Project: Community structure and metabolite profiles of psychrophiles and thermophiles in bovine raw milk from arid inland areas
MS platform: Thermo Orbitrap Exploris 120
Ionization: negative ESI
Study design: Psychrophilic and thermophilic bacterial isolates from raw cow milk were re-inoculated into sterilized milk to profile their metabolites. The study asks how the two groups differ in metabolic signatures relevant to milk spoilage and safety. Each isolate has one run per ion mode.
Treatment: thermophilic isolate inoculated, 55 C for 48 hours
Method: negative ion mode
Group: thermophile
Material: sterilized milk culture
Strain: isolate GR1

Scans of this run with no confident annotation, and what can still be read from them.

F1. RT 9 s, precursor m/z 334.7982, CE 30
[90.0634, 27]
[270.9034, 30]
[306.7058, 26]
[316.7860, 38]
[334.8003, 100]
Likely inorganic or metal-containing ion.

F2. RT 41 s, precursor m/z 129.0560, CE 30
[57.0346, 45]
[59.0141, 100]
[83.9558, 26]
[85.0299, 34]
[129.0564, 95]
Ion C6H9O3-, likely [M-H]- of C6H10O3; structure open.
Peak assignments: m/z 129.0564 precursor | m/z 85.0299 C4H5O2- (C2H4O lost) | m/z 59.0141 C2H3O2- (C4H6O lost) | m/z 57.0346 C3H5O- (C3H4O2 lost)

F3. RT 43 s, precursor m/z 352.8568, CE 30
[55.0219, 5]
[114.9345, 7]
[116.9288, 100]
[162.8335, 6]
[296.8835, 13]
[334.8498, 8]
Likely inorganic or metal-containing ion.

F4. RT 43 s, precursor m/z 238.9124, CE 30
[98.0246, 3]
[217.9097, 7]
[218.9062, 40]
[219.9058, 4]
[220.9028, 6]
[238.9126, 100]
Likely inorganic or metal-containing ion.

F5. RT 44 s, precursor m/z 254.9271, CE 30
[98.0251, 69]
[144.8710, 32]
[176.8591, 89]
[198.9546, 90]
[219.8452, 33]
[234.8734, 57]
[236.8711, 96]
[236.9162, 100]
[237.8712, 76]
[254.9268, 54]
Likely inorganic or metal-containing ion.

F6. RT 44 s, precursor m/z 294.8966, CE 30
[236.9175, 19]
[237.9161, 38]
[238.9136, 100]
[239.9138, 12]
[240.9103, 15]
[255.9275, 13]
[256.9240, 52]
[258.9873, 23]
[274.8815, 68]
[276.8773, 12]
Likely inorganic or metal-containing ion.

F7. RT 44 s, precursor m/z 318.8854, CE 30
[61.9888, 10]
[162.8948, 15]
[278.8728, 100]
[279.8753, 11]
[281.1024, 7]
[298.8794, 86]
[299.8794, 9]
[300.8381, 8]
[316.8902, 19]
Likely inorganic or metal-containing ion.

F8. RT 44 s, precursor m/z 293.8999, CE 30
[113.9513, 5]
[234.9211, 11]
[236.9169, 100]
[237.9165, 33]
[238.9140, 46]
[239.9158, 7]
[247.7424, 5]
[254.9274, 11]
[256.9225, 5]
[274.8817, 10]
Likely inorganic or metal-containing ion.

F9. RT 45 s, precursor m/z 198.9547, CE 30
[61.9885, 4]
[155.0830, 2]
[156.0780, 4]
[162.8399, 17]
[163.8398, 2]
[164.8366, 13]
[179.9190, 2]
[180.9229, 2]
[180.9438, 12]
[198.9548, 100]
Likely inorganic or metal-containing ion.

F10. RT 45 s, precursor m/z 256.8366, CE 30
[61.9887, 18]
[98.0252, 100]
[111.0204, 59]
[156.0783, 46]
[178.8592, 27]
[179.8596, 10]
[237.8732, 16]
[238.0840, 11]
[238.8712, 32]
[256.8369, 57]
Unknown. The spectrum may be mixed.

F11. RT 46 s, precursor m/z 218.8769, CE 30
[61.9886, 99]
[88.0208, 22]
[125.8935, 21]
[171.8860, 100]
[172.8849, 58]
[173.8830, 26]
Likely inorganic or metal-containing ion.

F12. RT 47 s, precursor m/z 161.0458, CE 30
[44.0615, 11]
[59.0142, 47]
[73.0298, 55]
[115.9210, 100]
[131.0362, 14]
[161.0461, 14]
Ion C6H9O5-, likely [M-H]- of C6H10O5; structure open.
Candidates for C6H10O5 [M-H]-, with the chance of each: 2,3,4,5-tetrahydroxyhex-5-enal, C=C(O)C(O)C(O)C(O)C=O 0.13 | 1,3,4-trihydroxyhexane-2,5-dione, CC(=O)C(O)C(O)C(=O)CO 0.13 | 3-acetyloxy-2-hydroxy-2-methylpropanoic acid, CC(=O)OCC(C)(O)C(=O)O (in silico) 0.07 | none of these 0.67
Peak assignments: m/z 161.0461 precursor | m/z 131.0362 C5H7O4- (CH2O lost) | m/z 73.0298 C3H5O2- (C3H4O3 lost) | m/z 59.0142 C2H3O2-

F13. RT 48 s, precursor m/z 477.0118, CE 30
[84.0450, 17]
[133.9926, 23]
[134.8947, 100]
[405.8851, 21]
Likely inorganic or metal-containing ion.

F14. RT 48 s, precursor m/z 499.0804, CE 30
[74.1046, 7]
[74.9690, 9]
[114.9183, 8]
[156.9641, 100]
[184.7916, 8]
Likely inorganic or metal-containing ion.

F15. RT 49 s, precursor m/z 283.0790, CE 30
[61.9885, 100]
Ion formula probably C8H15N2O9-.
